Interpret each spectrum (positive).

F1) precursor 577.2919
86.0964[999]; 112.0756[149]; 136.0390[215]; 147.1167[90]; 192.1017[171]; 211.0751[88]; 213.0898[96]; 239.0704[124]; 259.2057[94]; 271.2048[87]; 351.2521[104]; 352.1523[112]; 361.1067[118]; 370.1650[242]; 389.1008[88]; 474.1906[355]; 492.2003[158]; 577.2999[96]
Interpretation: Likely formula C33H40N2O7 ([M+H]+, ion C33H41N2O7+). RT = 182 s.
Peak formulas, by exact mass: 492.2003 C28H30NO7+ loss of C5H11N | 474.1906 C28H28NO6+ | 389.1008 C23H17O6+ | 370.1650 C21H24NO5+ | 361.1067 C22H17O5+ | 352.1523 C18H24O7+• | 351.2521 C21H35O4+ | 271.2048 C19H27O+ | 259.2057 C18H27O+ | 239.0704 C15H11O3+ | 211.0751 C14H11O2+ | 192.1017 C11H14NO2+ | 147.1167 C11H15+ | 136.0390 C7H6NO2+ | 112.0756 C6H10NO+ | 86.0964 C5H12N+

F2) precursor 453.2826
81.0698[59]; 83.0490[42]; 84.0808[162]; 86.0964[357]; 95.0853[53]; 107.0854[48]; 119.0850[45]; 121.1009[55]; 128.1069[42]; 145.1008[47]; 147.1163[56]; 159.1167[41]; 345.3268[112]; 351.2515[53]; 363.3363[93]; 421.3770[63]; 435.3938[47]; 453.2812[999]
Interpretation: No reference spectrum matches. Formula: undetermined. By mass alone: 159.1167 C12H15+, 147.1163 C11H15+, 145.1008 C11H13+, 128.1069 C7H14NO+, 119.0850 C9H11+, 107.0854 C8H11+, 95.0853 C7H11+, 86.0964 C5H12N+, 84.0808 C5H10N+, 83.0490 C5H7O+, 81.0698 C6H9+. Possible markers: 86.0964 (leucine or isoleucine immonium), 84.0808 (lysine or pipecolate immonium). RT = 184 s

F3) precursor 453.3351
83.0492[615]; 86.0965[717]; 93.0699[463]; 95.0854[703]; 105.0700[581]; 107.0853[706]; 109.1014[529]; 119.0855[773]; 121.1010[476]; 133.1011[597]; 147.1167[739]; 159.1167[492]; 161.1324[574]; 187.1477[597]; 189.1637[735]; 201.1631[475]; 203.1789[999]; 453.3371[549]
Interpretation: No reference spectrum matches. Formula: undetermined. By mass alone: 161.1324 C12H17+, 159.1167 C12H15+, 147.1167 C11H15+, 119.0855 C9H11+, 109.1014 C8H13+, 107.0853 C8H11+, 105.0700 C8H9+, 95.0854 C7H11+, 93.0699 C7H9+, 86.0965 C5H12N+, 83.0492 C5H7O+. Possible markers: 86.0965 (leucine or isoleucine immonium). RT = 185 s

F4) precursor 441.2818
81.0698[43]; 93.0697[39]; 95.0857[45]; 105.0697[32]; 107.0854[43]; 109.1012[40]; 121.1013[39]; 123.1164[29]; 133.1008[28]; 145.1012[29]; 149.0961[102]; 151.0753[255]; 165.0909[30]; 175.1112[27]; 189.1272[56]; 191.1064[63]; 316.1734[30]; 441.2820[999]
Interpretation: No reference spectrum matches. Formula: undetermined. By mass alone: 165.0909 C10H13O2+, 151.0753 C9H11O2+, 149.0961 C10H13O+, 145.1012 C11H13+, 109.1012 C8H13+, 107.0854 C8H11+, 105.0697 C8H9+, 95.0857 C7H11+, 93.0697 C7H9+, 81.0698 C6H9+. RT = 187 s

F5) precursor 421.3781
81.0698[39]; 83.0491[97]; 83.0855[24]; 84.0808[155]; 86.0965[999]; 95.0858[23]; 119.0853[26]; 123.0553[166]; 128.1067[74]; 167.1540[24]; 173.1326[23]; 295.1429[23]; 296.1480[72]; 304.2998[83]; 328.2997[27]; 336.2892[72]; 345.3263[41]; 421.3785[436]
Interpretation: Tentative composition C26H49N2O2+. RT = 187 s.
Peak formulas, by exact mass: 421.3785 C26H49N2O2+ precursor | 345.3263 C23H41N2+ loss of C3H8O2 | 336.2892 C21H38NO2+ loss of C5H11N | 304.2998 C21H38N+ | 128.1067 C7H14NO+ | 123.0553 C6H7N2O+ | 86.0965 C5H12N+ | 84.0808 C5H10N+ | 83.0491 C5H7O+

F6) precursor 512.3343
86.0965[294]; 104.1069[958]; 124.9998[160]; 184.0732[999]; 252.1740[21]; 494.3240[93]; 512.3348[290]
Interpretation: Tentatively the lipid LPC 16:0;O (C24H50NO8P, [M+H]+). RT = 188 s.
Peak formulas, by exact mass: 512.3348 C24H51NO8P+ precursor | 494.3240 C24H49NO7P+ loss of H2O | 184.0732 C5H15NO4P+ | 124.9998 C2H6O4P+ | 104.1069 C5H14NO+ | 86.0965 C5H12N+

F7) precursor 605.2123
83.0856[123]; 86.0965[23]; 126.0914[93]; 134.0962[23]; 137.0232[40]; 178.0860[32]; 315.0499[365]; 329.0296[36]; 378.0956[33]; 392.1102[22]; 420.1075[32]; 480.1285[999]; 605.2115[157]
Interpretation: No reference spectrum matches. Tentative formulas, best first: C32H33N2O10+ (score 0.33, explains 89%). By mass alone: 126.0914 C7H12NO+, 83.0856 C6H11+. RT = 190 s

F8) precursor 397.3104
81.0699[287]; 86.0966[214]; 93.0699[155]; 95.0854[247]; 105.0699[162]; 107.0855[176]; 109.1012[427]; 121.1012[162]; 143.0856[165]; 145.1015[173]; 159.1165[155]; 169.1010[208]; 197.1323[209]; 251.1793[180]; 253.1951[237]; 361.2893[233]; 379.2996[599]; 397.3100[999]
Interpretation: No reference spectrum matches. Formula: undetermined. Mass differences fit H2O to 379.2996, 2 H2O to 361.2893. By mass alone: 169.1010 C13H13+, 159.1165 C12H15+, 145.1015 C11H13+, 143.0856 C11H11+, 109.1012 C8H13+, 107.0855 C8H11+, 105.0699 C8H9+, 95.0854 C7H11+, 93.0699 C7H9+, 86.0966 C5H12N+, 81.0699 C6H9+. Possible markers: 86.0966 (leucine or isoleucine immonium). RT = 191 s

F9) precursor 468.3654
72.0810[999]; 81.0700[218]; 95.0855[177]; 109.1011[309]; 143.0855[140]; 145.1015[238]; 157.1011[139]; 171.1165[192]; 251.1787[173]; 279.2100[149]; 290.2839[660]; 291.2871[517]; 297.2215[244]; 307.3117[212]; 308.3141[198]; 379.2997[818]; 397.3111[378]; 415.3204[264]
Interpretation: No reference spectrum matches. Formula: undetermined. By mass alone: 171.1165 C13H15+, 157.1011 C12H13+, 145.1015 C11H13+, 143.0855 C11H11+, 109.1011 C8H13+, 95.0855 C7H11+, 81.0700 C6H9+, 72.0810 C4H10N+. RT = 192 s

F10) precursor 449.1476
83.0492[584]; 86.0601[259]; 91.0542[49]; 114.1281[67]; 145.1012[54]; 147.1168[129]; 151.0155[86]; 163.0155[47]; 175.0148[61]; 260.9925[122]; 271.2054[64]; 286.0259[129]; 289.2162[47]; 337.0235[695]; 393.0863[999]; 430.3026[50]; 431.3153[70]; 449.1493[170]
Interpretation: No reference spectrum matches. Formula: undetermined. By mass alone: 147.1168 C11H15+, 145.1012 C11H13+, 114.1281 C7H16N+, 86.0601 C4H8NO+, 83.0492 C5H7O+. RT = 192 s

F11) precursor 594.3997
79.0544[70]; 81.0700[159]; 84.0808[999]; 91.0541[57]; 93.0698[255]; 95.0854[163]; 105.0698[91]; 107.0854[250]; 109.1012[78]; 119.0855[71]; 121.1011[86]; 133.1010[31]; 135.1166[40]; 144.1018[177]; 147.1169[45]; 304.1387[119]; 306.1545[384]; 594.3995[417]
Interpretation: Tentative composition C33H56NO8+. A better scan would help confirm this. RT = 193 s.
Peak formulas, by exact mass: 594.3995 C33H56NO8+ precursor | 306.1545 C13H24NO7+ | 304.1387 C13H22NO7+ | 147.1169 C11H15+ | 144.1018 C7H14NO2+ | 119.0855 C9H11+ | 109.1012 C8H13+ | 107.0854 C8H11+ | 105.0698 C8H9+ | 95.0854 C7H11+ | 93.0698 C7H9+ | 91.0541 C7H7+ | 84.0808 C5H10N+ | 81.0700 C6H9+ | 79.0544 C6H7+

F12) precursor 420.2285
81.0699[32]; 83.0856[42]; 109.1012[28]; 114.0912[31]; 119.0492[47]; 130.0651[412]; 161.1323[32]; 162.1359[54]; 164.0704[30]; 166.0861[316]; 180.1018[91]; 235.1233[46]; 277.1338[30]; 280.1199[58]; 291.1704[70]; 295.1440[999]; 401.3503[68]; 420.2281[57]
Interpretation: Tentative composition C25H30N3O3+. RT = 193 s.
Peak formulas, by exact mass: 420.2281 C25H30N3O3+ precursor | 295.1440 C18H19N2O2+ | 291.1704 C16H23N2O3+ | 235.1233 C16H15N2+ | 180.1018 C10H14NO2+ | 166.0861 C9H12NO2+ | 130.0651 C9H8N+ | 119.0492 C8H7O+ | 83.0856 C6H11+

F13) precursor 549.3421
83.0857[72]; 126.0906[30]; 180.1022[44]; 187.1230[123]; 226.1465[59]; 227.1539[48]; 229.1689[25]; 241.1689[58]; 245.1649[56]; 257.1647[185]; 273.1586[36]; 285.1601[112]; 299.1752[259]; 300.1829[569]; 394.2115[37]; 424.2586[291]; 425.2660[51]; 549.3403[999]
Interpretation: Tentative composition C32H45N4O4+. RT = 194 s.
Peak formulas, by exact mass: 549.3403 C32H45N4O4+ precursor | 424.2586 C25H34N3O3+ | 394.2115 C23H28N3O3+ | 300.1829 C18H24N2O2+• | 299.1752 C18H23N2O2+ | 285.1601 C17H21N2O2+ | 273.1586 C16H21N2O2+ | 257.1647 C16H21N2O+ | 245.1649 C15H21N2O+ | 241.1689 C16H21N2+ | 229.1689 C15H21N2+ | 227.1539 C15H19N2+ | 226.1465 C15H18N2+• | 187.1230 C12H15N2+ | 180.1022 C10H14NO2+ | 126.0906 C7H12NO+ | 83.0857 C6H11+

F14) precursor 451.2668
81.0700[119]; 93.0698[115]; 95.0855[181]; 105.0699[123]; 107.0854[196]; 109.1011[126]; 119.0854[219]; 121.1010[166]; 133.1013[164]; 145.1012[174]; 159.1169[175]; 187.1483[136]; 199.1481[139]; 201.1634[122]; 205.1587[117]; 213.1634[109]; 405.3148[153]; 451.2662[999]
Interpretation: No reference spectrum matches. Formula: undetermined. By mass alone: 159.1169 C12H15+, 145.1012 C11H13+, 119.0854 C9H11+, 109.1011 C8H13+, 107.0854 C8H11+, 105.0699 C8H9+, 95.0855 C7H11+, 93.0698 C7H9+, 81.0700 C6H9+. RT = 194 s

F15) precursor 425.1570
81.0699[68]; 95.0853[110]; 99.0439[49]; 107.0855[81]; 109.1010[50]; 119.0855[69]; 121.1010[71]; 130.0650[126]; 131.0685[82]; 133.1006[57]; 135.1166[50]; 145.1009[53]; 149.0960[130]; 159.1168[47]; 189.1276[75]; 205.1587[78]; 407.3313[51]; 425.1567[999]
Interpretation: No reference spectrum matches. Formula: undetermined. By mass alone: 159.1168 C12H15+, 149.0960 C10H13O+, 145.1009 C11H13+, 130.0650 C9H8N+, 119.0855 C9H11+, 109.1010 C8H13+, 107.0855 C8H11+, 99.0439 C5H7O2+, 95.0853 C7H11+, 81.0699 C6H9+. Possible markers: 130.0650 (indole methylene). RT = 195 s

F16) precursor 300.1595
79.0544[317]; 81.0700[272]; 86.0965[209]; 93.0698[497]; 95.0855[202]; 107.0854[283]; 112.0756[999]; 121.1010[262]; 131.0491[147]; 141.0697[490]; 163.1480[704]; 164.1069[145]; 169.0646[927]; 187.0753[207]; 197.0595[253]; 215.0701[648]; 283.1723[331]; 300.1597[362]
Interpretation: [M+H]+ of C18H21NO3; a weak lead is O=C(C=CC=CC=Cc1ccc(O)c(O)c1)N1CCCCC1 or something close to it. RT = 196 s.
Peak formulas, by exact mass: 300.1597 C18H22NO3+ precursor | 215.0701 C13H11O3+ loss of C5H11N | 197.0595 C13H9O2+ | 187.0753 C12H11O2+ | 169.0646 C12H9O+ | 164.1069 C10H14NO+ | 163.1480 C12H19+ | 141.0697 C11H9+ | 131.0491 C9H7O+ | 112.0756 C6H10NO+ | 107.0854 C8H11+ | 95.0855 C7H11+ | 93.0698 C7H9+ | 86.0965 C5H12N+ | 81.0700 C6H9+ | 79.0544 C6H7+
Structure candidates for C18H21NO3 [M+H]+, most likely first: O=C(C=CC=CC=Cc1ccc(O)c(O)c1)N1CCCCC1, p=0.45 | O=C(CC=CC=Cc1ccc2c(c1)OCO2)N1CCCCC1, p=0.09 | other, p=0.46

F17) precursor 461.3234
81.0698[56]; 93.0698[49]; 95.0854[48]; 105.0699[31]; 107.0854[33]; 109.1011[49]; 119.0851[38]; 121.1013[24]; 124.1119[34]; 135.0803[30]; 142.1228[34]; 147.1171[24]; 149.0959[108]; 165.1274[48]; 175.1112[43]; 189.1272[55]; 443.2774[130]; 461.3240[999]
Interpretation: Tentative composition C26H46NaO5+. Another ion of the same compound would help confirm this. RT = 197 s.
Peak formulas, by exact mass: 461.3240 C26H46NaO5+ precursor | 189.1272 C13H17O+ | 175.1112 C12H15O+ | 165.1274 C11H17O+ | 149.0959 C10H13O+ | 147.1171 C11H15+ | 135.0803 C9H11O+ | 119.0851 C9H11+ | 109.1011 C8H13+ | 107.0854 C8H11+ | 105.0699 C8H9+ | 95.0854 C7H11+ | 93.0698 C7H9+ | 81.0698 C6H9+

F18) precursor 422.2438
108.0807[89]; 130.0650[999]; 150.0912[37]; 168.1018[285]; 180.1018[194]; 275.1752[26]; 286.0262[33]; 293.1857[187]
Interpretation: Likely formula C25H31N3O3 ([M+H]+, ion C25H32N3O3+). RT = 197 s.
Peak formulas, by exact mass: 293.1857 C16H25N2O3+ | 180.1018 C10H14NO2+ | 168.1018 C9H14NO2+ | 130.0650 C9H8N+ | 108.0807 C7H10N+

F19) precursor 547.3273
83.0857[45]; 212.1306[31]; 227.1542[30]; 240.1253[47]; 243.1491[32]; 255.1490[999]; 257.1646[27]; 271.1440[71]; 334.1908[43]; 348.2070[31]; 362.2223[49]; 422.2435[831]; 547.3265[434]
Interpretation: Likely formula C32H42N4O4 ([M+H]+, ion C32H43N4O4+). Class: Tetrapyrroles and derivatives. RT = 197 s.
Peak formulas, by exact mass: 547.3265 C32H43N4O4+ precursor | 422.2435 C25H32N3O3+ | 362.2223 C23H28N3O+ | 334.1908 C21H24N3O+ | 271.1440 C16H19N2O2+ | 255.1490 C16H19N2O+ | 83.0857 C6H11+

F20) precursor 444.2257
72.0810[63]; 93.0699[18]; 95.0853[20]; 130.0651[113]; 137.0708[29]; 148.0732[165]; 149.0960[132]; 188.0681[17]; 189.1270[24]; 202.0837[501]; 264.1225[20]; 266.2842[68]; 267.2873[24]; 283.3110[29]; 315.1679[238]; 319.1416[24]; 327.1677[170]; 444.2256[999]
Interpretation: Tentative composition C25H31N3NaO3+. RT = 197 s.
Peak formulas, by exact mass: 444.2256 C25H31N3NaO3+ precursor | 327.1677 C17H24N2NaO3+ | 319.1416 C18H20N2NaO2+ | 315.1679 C16H24N2NaO3+ | 202.0837 C10H13NNaO2+ | 189.1270 C13H17O+ | 149.0960 C10H13O+ | 148.0732 C7H11NNaO+ | 137.0708 C7H9N2O+ | 130.0651 C9H8N+ | 95.0853 C7H11+ | 72.0810 C4H10N+

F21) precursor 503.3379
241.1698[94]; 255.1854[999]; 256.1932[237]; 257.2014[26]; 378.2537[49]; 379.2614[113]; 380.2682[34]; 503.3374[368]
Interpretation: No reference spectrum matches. Tentative formulas, best first: C31H43N4O2+ (score 0.23, explains 100%). RT = 198 s

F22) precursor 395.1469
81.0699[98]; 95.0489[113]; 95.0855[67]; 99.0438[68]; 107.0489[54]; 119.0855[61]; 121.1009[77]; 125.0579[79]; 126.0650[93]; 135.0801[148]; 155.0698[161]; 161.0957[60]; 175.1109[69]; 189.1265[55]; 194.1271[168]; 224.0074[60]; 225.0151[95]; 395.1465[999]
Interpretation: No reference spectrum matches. Tentative formulas, best first: C21H24NaO6+ (score 0.08, explains 86%). By mass alone: 155.0698 C8H11O3+, 135.0801 C9H11O+, 119.0855 C9H11+, 107.0489 C7H7O+, 99.0438 C5H7O2+, 95.0855 C7H11+, 95.0489 C6H7O+, 81.0699 C6H9+. RT = 198 s

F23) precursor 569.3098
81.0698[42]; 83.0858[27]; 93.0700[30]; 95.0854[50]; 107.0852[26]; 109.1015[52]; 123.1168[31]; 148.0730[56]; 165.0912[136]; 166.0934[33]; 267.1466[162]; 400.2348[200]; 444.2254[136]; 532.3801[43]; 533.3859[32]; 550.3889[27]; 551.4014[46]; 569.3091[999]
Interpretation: Likely formula C32H42N4O4 ([M+Na]+, ion C32H42N4NaO4+). Another ion of the same compound would help confirm this. RT = 199 s.
Peak formulas, by exact mass: 569.3091 C32H42N4NaO4+ precursor | 444.2254 C25H31N3NaO3+ | 400.2348 C24H31N3NaO+ | 267.1466 C15H20N2NaO+ | 165.0912 C10H13O2+ | 148.0730 C7H11NNaO+ | 109.1015 C8H13+ | 107.0852 C8H11+ | 95.0854 C7H11+ | 93.0700 C7H9+ | 83.0858 C6H11+ | 81.0698 C6H9+

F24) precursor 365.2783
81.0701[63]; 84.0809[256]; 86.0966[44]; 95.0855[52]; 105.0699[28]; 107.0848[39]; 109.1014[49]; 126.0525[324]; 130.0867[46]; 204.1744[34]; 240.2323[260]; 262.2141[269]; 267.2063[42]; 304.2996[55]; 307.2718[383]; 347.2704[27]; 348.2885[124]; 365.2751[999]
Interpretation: Likely Lauramidopropyl betaine, CCCCCCCCCCCC(=O)NCCC[N+](C)(C)CC(=O)[O-] or a close isomer (C19H38N2O3, [M+Na]+). RT = 200 s.
Peak formulas, by exact mass: 365.2751 C19H38N2NaO3+ precursor | 307.2718 C17H36N2NaO+ loss of C2H2O2 | 267.2063 C15H27N2O2+ loss of C4H11NaO | 262.2141 C15H29NNaO+ | 240.2323 C15H30NO+ | 130.0867 C6H12NO2+ | 126.0525 C4H9NNaO2+ | 109.1014 C8H13+ | 107.0848 C8H11+ | 105.0699 C8H9+ | 95.0855 C7H11+ | 86.0966 C5H12N+ | 84.0809 C5H10N+ | 81.0701 C6H9+
Structure candidates for C19H38N2O3 [M+Na]+, most likely first: Lauramidopropyl betaine, CCCCCCCCCCCC(=O)NCCC[N+](C)(C)CC(=O)[O-], p=0.86 | other, p=0.14

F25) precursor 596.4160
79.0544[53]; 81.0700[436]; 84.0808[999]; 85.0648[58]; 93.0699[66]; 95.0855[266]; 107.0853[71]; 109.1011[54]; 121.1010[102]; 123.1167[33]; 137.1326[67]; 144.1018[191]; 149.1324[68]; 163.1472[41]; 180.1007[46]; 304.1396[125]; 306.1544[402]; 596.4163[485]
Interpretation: Tentative composition C33H58NO8+. Another ion of the same compound would help confirm this. RT = 201 s.
Peak formulas, by exact mass: 596.4163 C33H58NO8+ precursor | 306.1544 C13H24NO7+ | 304.1396 C13H22NO7+ | 163.1472 C12H19+ | 149.1324 C11H17+ | 144.1018 C7H14NO2+ | 137.1326 C10H17+ | 109.1011 C8H13+ | 107.0853 C8H11+ | 95.0855 C7H11+ | 93.0699 C7H9+ | 85.0648 C5H9O+ | 84.0808 C5H10N+ | 81.0700 C6H9+ | 79.0544 C6H7+

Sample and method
Listed for the study as a whole: Homo sapiens, Solanum lycopersicum
Acquired on: Q Exactive
Study design: Benchmark dataset of mixtures of four extracts (human serum reference material, two human fecal samples, tomato seedling) combined at defined ratios. Runs were acquired on a Q Exactive under three chromatographic conditions to test ordination methods on gradients of sample proportions.
Sample metadata: extract: 70/30 methanol/water, SPE; material: mixture of extracts; group: mixture percent fecal 1_fecal 2_tomato_serum: 40_20_20_20; method: C18-RTshift chromatography, positive mode, Q Exactive
Study: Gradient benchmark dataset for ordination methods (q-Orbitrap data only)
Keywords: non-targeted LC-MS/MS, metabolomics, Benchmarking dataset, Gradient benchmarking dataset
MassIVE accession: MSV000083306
